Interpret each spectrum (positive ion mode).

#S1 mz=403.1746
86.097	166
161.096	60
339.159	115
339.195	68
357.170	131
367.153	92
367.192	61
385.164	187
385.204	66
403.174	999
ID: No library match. No formula scored well. By mass alone: 86.097 C5H12N+. Often a marker: 86.097 (leucine or isoleucine immonium); isomers are possible. It comes off at 368 s.

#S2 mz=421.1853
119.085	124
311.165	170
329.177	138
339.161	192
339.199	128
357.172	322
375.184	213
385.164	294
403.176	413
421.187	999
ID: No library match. No formula scored well. By mass alone: 119.085 C9H11+. It comes off at 370 s.

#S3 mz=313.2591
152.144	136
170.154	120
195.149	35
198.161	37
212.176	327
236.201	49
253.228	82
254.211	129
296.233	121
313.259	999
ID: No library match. No formula scored well. By mass alone: 170.154 C10H20NO+, 152.144 C10H18N+. It comes off at 373 s.

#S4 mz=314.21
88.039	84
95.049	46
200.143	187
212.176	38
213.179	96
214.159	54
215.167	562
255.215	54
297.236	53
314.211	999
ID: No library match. No formula scored well. By mass alone: 95.049 C6H7O+, 88.039 C3H6NO2+. It comes off at 372 s.

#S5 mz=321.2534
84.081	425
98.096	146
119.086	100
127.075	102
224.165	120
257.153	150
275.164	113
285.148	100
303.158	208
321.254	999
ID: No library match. No formula scored well. By mass alone: 127.075 C7H11O2+, 119.086 C9H11+, 98.096 C6H12N+, 84.081 C5H10N+. Often a marker: 84.081 (lysine or pipecolate immonium); isomers are possible. It comes off at 374 s.

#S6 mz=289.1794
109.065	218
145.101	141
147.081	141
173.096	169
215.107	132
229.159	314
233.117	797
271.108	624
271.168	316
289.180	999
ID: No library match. No formula scored well. By mass alone: 109.065 C7H9O+. It comes off at 368 s.

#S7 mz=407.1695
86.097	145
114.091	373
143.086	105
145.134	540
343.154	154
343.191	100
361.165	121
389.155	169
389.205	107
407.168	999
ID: Reads as metal adduct ion. It comes off at 369 s.

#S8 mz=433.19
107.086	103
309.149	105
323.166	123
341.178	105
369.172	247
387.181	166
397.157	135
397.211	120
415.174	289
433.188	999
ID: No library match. No formula scored well. By mass alone: 107.086 C8H11+. It comes off at 369 s.

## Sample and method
Source given for the study: environmental samples
Acquired on: Q Exactive
Study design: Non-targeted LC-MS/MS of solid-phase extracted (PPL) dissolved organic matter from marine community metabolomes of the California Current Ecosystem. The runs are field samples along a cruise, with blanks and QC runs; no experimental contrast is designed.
Sample: material: seawater dissolved organic matter; extract: PPL solid-phase extraction, methanol elution; method: C18 reverse phase, positive ESI, Q Exactive
Data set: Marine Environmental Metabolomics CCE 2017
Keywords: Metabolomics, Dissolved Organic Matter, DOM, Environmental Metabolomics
